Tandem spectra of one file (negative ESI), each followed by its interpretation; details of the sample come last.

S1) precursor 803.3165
59.0126 24
71.0127 15
89.0234 10
96.9591 13
134.0604 23 C8H8NO-
213.1034 18 C13H13N2O-
285.1251 24 C16H17N2O3-
771.2896 100 C40H43N4O12- (loss of CH4O)
772.2930 23
803.3120 26 C41H47N4O13- (precursor)
-> [M-H]- of C41H48N4O13; a weak lead is Ep-PxB-5, C=CC1=C(C)C(=Cc2[nH]c(C3c4[nH]c(Cc5[nH]c(C=O)c(C)c5CCOC5OC(CO)C(O)C(O)C5O)c(C)c4C(=O)C3C(=O)OC)c(CCC(=O)O)c2C)NC1=O or something close to it. Likely class: Tetrapyrroles and derivatives. Collision energy 27.5.
Candidates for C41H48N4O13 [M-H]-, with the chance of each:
  Ep-PxB-5, C=CC1=C(C)C(=Cc2[nH]c(C3c4[nH]c(Cc5[nH]c(C=O)c(C)c5CCOC5OC(CO)C(O)C(O)C5O)c(C)c4C(=O)C3C(=O)OC)c(CCC(=O)O)c2C)NC1=O (51%)
  other (49%)

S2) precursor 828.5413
61.9871 7
78.9579 8
111.0806 14 C7H11O-
152.9953 4
195.1389 10 C12H19O2-
279.2334 46 C18H31O2-
280.2368 4
291.1971 100 C18H27O3-
292.2004 7
504.3108 14 C25H47NO7P-
-> Ion formula probably C44H79NO11P-. Collision energy 27.5.

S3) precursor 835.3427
59.0126 28
71.0127 17
89.0234 14
134.0606 24 C8H8NO-
209.1182 20 C12H17O3-
666.2313 25 C33H36N3O12-
771.2898 56 C40H43N4O12- (loss of C2H8O2)
803.3160 100 C41H47N4O13- (loss of CH4O)
804.3198 25
835.3437 22 C42H51N4O14- (precursor)
-> Ion formula probably C42H51N4O14-. Collision energy 27.5.

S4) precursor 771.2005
151.0031 8
271.0252 54
299.0201 100
300.0270 36 C15H8O7-•
301.0355 45 C15H9O7-
462.0808 15 C21H18O12-•
463.0881 8 C21H19O12-
609.1467 40 C27H29O16-
610.1483 6
771.2001 85 C33H39O21- (precursor)
-> [M-H]- of C33H40O21; a weak lead is Quercetin 3-galactoside-7-neohesperidoside, CC1OC(OC2C(Oc3cc(O)c4c(=O)c(OC5OC(CO)C(O)C(O)C5O)c(-c5ccc(O)c(O)c5)oc4c3)OC(CO)C(O)C2O)C(O)C(O)C1O or something close to it. Likely class: Flavonoids. Collision energy 27.5.
Candidates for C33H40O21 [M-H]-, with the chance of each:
  CC1OC(Oc2c(-c3ccc(O)c(O)c3)oc3cc(OC4OC(CO)C(O)C(O)C4O)cc(O)c3c2=O)C(OC2OC(CO)C(O)C(O)C2O)C(O)C1O (20%)
  CC1OC(OC2C(Oc3c(-c4ccc(O)c(O)c4)oc4cc(OC5OC(CO)C(O)C(O)C5O)cc(O)c4c3=O)OC(CO)C(O)C2O)C(O)C(O)C1O (15%)
  Quercetin 3-galactoside-7-neohesperidoside, CC1OC(OC2C(Oc3cc(O)c4c(=O)c(OC5OC(CO)C(O)C(O)C5O)c(-c5ccc(O)c(O)c5)oc4c3)OC(CO)C(O)C2O)C(O)C(O)C1O (13%)
  quercetin 3-rutinoside-7-galactoside, CC1OC(OCC2OC(Oc3c(-c4ccc(O)c(O)c4)oc4cc(OC5OC(CO)C(O)C(O)C5O)cc(O)c4c3=O)C(O)C(O)C2O)C(O)C(O)C1O (12%)
  other (40%)

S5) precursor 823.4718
125.0964 29 C8H13O-
171.1022 34 C9H15O3-
187.0972 14 C9H15O4-
211.1339 15 C12H19O3-
253.0932 34 C9H17O8-
255.2332 16 C16H31O2-
277.2178 74 C18H29O2-
309.2077 27 C18H29O4-
327.2183 100 C18H31O5-
823.4711 41 C40H71O17- (precursor)
-> Ion formula probably C40H71O17-. Collision energy 27.5.

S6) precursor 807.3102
59.0127 14
122.0366 10 C7H6O2-•
149.0238 16 C8H5O3-
150.0317 82 C8H6O3-•
165.0553 100 C9H9O3-
195.0661 79 C10H11O4-
344.1272 9
359.1508 25 C20H23O6-
371.1505 19 C21H23O6-
585.2354 55 C31H37O11-
-> Ion formula probably C39H51O18-. Collision energy 27.5.

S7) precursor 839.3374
59.0126 48
71.0126 30
94.0288 31
120.0810 27 C8H10N-
134.0604 46 C8H8NO-
279.1143 41 C17H15N2O2-
747.2906 23 C38H43N4O12- (loss of C3H8O3)
779.3146 42 C39H47N4O13- (loss of C2H4O2)
807.3101 100 C40H47N4O14- (loss of CH4O)
839.3375 70 C41H51N4O15- (precursor)
-> Ion formula probably C41H51N4O15-. Collision energy 27.5.

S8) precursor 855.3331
140.0711 32 C7H10NO2-
280.0861 34 C16H12N2O3-•
295.1095 100 C17H15N2O3-
296.1165 31 C17H16N2O3-•
303.1359 83 C16H19N2O4-
633.2583 31
805.2956 54 C40H45N4O14- (loss of CH6O2)
823.3065 88 C40H47N4O15- (loss of CH4O)
837.3214 30 C41H49N4O15- (loss of H2O)
855.3336 41 C41H51N4O16- (precursor)
-> Ion formula probably C41H51N4O16-. Collision energy 27.5.

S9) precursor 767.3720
59.0126 22
61.9872 96
71.0127 17
89.0234 14
111.0806 12
197.1181 59 C11H17O3-
291.1966 12 C18H27O3-
309.2077 100 C18H29O4-
397.1359 29 C15H25O12-
415.1463 41 C15H27O13-
-> Ion formula probably C35H59O18-. Collision energy 27.5.

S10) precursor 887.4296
71.0127 16
89.0233 11
96.9591 11
101.0235 10 C4H5O3-
195.1388 12 C12H19O2-
205.1233 12 C13H17O2-
223.1339 100 C13H19O3-
397.1360 24 C15H25O12-
603.2664 15 C28H43O14-
621.2775 20 C28H45O15-
-> Ion formula probably C43H67O19-. Collision energy 27.5.

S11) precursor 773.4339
59.0126 12
85.0284 6
171.1022 18 C9H15O3-
209.1181 100 C12H17O3-
211.1337 7 C12H19O3-
227.1289 12 C12H19O4-
235.0823 9 C9H15O7-
253.0932 18 C9H17O8-
309.2080 8 C18H29O4-
327.2182 58 C18H31O5-
-> Ion formula probably C39H65O15-. Collision energy 27.5.

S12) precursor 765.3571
59.0126 34
71.0127 29
89.0234 24
101.0234 22
209.1180 23 C12H17O3-
245.1912 19 C17H25O-
289.1815 78 C18H25O3-
307.1921 100 C18H27O4-
397.1356 63 C15H25O12-
415.1465 48 C15H27O13-
-> Ion formula probably C35H57O18-. Collision energy 27.5.

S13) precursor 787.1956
151.0031 16
178.9982 14
271.0252 37
287.0202 22
316.0229 96 C15H8O8-•
317.0301 41 C15H9O8-
479.0840 11 C21H19O13-
625.1423 100 C27H29O17-
626.1450 11
787.1927 10 C33H39O22- (precursor)
-> [M-H]- of C33H40O22; a weak lead is CC1OC(Oc2c(-c3cc(O)c(O)c(O)c3)oc3cc(OC4OC(CO)C(O)C(O)C4O)cc(O)c3c2=O)C(OC2OC(CO)C(O)C(O)C2O)C(O)C1O or something close to it. Likely class: Flavonoids. Collision energy 27.5.

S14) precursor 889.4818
71.0127 19
89.0234 16
101.0235 13
113.0235 8
125.0234 9
171.1022 100 C9H15O3-
277.2177 73 C18H29O2-
379.1251 18 C15H23O11-
397.1358 47 C15H25O12-
415.1456 9 C15H27O13-
-> Ion formula probably C44H73O18-. Collision energy 27.5.

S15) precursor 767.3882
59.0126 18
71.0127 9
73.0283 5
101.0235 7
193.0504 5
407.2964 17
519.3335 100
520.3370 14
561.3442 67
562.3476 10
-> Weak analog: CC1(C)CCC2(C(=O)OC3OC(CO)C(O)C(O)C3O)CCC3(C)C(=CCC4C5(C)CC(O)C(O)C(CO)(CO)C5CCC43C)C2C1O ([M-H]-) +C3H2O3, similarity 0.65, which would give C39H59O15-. Collision energy 27.5.

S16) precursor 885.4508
71.0127 30
89.0234 28
101.0234 15
125.0237 20 C6H5O3-
179.0560 13 C6H11O6-
232.9927 11
471.3126 29 C29H43O5-
483.3126 16 C30H43O5-
663.3770 100 C36H55O11-
664.3781 13
-> Ion formula probably C44H69O18-. Collision energy 27.5.

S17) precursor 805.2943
137.0237 25 C7H5O3-
165.0188 100 C8H5O4-
166.0266 38 C8H6O4-•
180.0424 62 C9H8O4-•
181.0503 44 C9H9O4-
195.0661 86 C10H11O4-
225.0768 62 C11H13O5-
417.1561 53 C22H25O8-
595.2195 49 C32H35O11-
643.2407 31 C33H39O13-
-> [M-H]- of C39H50O18; a weak lead is COc1cc(C(O)C(CO)Oc2c(OC)cc(C3OCC4C(c5cc(OC)c(OC6OC(CO)C(O)C(O)C6O)c(OC)c5)OCC34)cc2OC)cc(OC)c1O or something close to it. Likely class: Lignan glycosides. Collision energy 27.5.

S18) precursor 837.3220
59.0127 36
88.9870 30
165.0189 33 C8H5O4-
180.0426 23
195.0661 31 C10H11O4-
319.1305 21 C16H19N2O5-
615.2454 33
805.2958 100 C40H45N4O14- (loss of CH4O)
806.2980 23
837.3217 40 C41H49N4O15- (precursor)
-> [M-H]- of C41H50N4O15; a weak lead is Ep-PxB-2, COC(=O)C1C(=O)c2c([nH]c(Cc3[nH]c(C=O)c(C)c3CCOC3OC(CO)C(O)C(O)C3O)c2C)C1c1[nH]c(C=C2NC(=O)C(C(O)CO)=C2C)c(C)c1CCC(=O)O or something close to it. Collision energy 27.5.
Candidates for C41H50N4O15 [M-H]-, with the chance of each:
  Ep-PxB-2, COC(=O)C1C(=O)c2c([nH]c(Cc3[nH]c(C=O)c(C)c3CCOC3OC(CO)C(O)C(O)C3O)c2C)C1c1[nH]c(C=C2NC(=O)C(C(O)CO)=C2C)c(C)c1CCC(=O)O (68%)
  other (32%)

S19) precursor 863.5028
71.0127 19
89.0234 14
101.0235 14
113.0236 7 C5H5O3-
209.1182 100 C12H17O3-
227.1289 13 C12H19O4-
255.2333 56 C16H31O2-
379.1253 9 C15H23O11-
397.1358 38 C15H25O12-
415.1463 8 C15H27O13-
-> Ion formula probably C43H75O17-. Collision energy 27.5.

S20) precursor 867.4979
71.0127 18
89.0233 16
101.0235 14
113.0234 8
125.0235 8 C6H5O3-
171.1021 100 C9H15O3-
235.0823 8 C9H15O7-
255.2333 69 C16H31O2-
379.1258 21 C15H23O11-
397.1358 43 C15H25O12-
-> Ion formula probably C42H75O18-. Collision energy 27.5.

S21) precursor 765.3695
209.1181 25 C12H17O3-
425.3067 7 C28H41O3-
455.3176 26 C29H43O4-
469.2938 22
511.3074 13 C31H43O6-
517.3179 59 C30H45O7-
518.3217 8
559.3280 22 C32H47O8-
721.3817 100 C38H57O13- (loss of CO2)
722.3854 17
-> Ion formula probably C39H57O15-. Collision energy 27.5.

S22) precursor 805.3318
59.0126 35
71.0127 18
89.0234 15
120.0811 13 C8H10N-
122.0603 20 C7H8NO-
134.0604 30 C8H8NO-
279.1141 26 C17H15N2O2-
773.3053 100 C40H45N4O12- (loss of CH4O)
774.3087 15
805.3317 64 C41H49N4O13- (precursor)
-> [M-H]- of C41H50N4O13; a weak lead is C=CC1=C(C)C(Cc2[nH]c(C3c4[nH]c(Cc5[nH]c(C=O)c(C)c5CCOC5OC(CO)C(O)C(O)C5O)c(C)c4C(=O)C3C(=O)OC)c(CCC(=O)O)c2C)NC1=O or something close to it. Likely class: Tetrapyrroles and derivatives. Collision energy 27.5.
Candidates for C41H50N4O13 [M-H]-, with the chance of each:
  C=CC1=C(C)C(Cc2[nH]c(C3c4[nH]c(Cc5[nH]c(C=O)c(C)c5CCOC5OC(CO)C(O)C(O)C5O)c(C)c4C(=O)C3C(=O)OC)c(CCC(=O)O)c2C)NC1=O (62%)
  other (38%)

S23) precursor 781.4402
59.0126 11
80.9641 12
99.0079 6 C4H3O3-
181.1231 9 C11H17O2-
207.1025 23 C12H15O3-
225.1132 51 C12H17O4-
243.1242 6 C12H19O5-
277.2179 100 C18H29O2-
278.2210 6
721.4187 21 C39H61O12- (loss of C2H4O2)
-> Ion formula probably C41H65O14-. Collision energy 27.5.

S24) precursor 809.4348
59.0126 17
70.0199 10
195.1384 10 C12H19O2-
205.1235 9 C13H17O2-
209.1183 8 C12H17O3-
223.1338 100 C13H19O3-
253.0923 10 C9H17O8-
289.1817 23 C18H25O3-
307.1919 29 C18H27O4-
459.2256 13
-> Ion formula probably C42H65O15-. Collision energy 27.5.

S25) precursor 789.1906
75.0076 30
119.0495 34 C8H7O-
143.0344 10 C6H7O4-
161.0450 11 C6H9O5-
163.0396 47 C9H7O3-
179.0557 100 C6H11O6-
271.0252 13
300.0282 20 C15H8O7-•
325.0936 93 C15H17O8-
463.0894 20 C21H19O12-
-> Likely formula C36H38O20 ([M-H]-, ion C36H37O20-). Collision energy 27.5.

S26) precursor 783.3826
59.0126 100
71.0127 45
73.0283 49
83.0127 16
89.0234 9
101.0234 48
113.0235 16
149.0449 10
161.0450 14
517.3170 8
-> Composition C39H59O16-; not identified further. Collision energy 27.5.

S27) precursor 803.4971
111.0807 8 C7H11O-
195.1388 12 C12H19O2-
223.1340 5 C13H19O3-
253.0932 16 C9H17O8-
275.2020 5 C18H27O2-
291.1972 100 C18H27O3-
292.2008 8
293.2129 80 C18H29O3-
294.2159 6
527.2866 9 C27H43O10-
-> Ion formula probably C45H71O12-. Collision energy 27.5.

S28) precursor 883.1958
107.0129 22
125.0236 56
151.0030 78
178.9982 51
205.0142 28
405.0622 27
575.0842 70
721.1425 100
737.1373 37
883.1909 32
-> Precursor loses C6H10O4 to 737.1373, C6H10O5 to 721.1425. Collision energy 27.5.

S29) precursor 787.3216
59.0126 24
71.0127 27
96.9591 21
122.0603 23 C7H8NO-
125.0237 39 C6H5O3-
134.0605 49 C8H8NO-
305.0940 20 C18H13N2O3-
664.2524 100 C34H38N3O11-
755.2947 34 C40H43N4O11- (loss of CH4O)
787.3235 61 C41H47N4O12- (precursor)
-> Ion formula probably C41H47N4O12-. Collision energy 27.5.

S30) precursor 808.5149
78.9579 5
165.1279 22 C11H17O-
247.2070 11 C17H27O-
273.1864 7 C18H25O2-
277.2177 62 C18H29O2-
278.2211 5
291.1971 100 C18H27O3-
292.2005 8
502.2950 37 C25H45NO7P-
503.2991 4
-> Ion formula probably C44H75NO10P-. Collision energy 27.5.

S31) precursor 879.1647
107.0128 13
151.0031 49
169.0136 10 C7H5O5-
178.9982 48
227.0352 15 C13H7O4-
255.0301 15
587.0478 22
733.1056 100 C35H25O18-
734.1099 12
879.1639 21 C38H39O22S- (precursor)
-> Ion formula probably C38H39O22S-. Collision energy 27.5.

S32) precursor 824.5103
125.0965 14 C8H13O-
163.1123 14 C11H15O-
185.1180 13 C10H17O3-
191.1438 14 C13H19O-
209.1181 78 C12H17O3-
245.1913 28 C17H25O-
277.2177 91 C18H29O2-
289.1816 92 C18H25O3-
307.1921 100 C18H27O4-
502.2952 46 C25H45NO7P-
-> Likely formula C44H76NO11P ([M-H]-, ion C44H75NO11P-). Collision energy 27.5.
Candidates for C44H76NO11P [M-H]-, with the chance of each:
  CCC=CCC=CCC=CCCCCCCCC(=O)OCC(COP(=O)([O-])OCC[N+](C)(C)C)OC(=O)CC=CCC1C(O)CC(O)C1C=CC(O)CCCCC (10%)
  CCC=CCC=CCC=CCCCCCCCC(=O)OC(COC(=O)CC=CCC1C(O)CC(O)C1C=CC(O)CCCCC)COP(=O)([O-])OCC[N+](C)(C)C (4%)
  other (86%)

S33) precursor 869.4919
96.9591 34
125.0236 25 C6H5O3-
153.0915 21 C9H13O2-
171.1021 45 C9H15O3-
209.1181 77 C12H17O3-
289.1814 22 C18H25O3-
307.1921 100 C18H27O4-
325.2024 43 C18H29O5-
543.2817 25 C27H43O11-
851.4802 15 C45H71O15- (loss of H2O)
-> Ion formula probably C45H73O16-. Collision energy 27.5.

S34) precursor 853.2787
151.0029 12
181.1231 16 C11H17O2-
225.1132 37 C12H17O4-
255.0300 17
271.0252 30
300.0280 70 C15H8O7-•
301.0356 56 C15H9O7-
405.1772 82 C18H29O10-
447.0938 100 C21H19O11-
448.0969 9
-> Ion formula probably C39H49O21-. Collision energy 27.5.
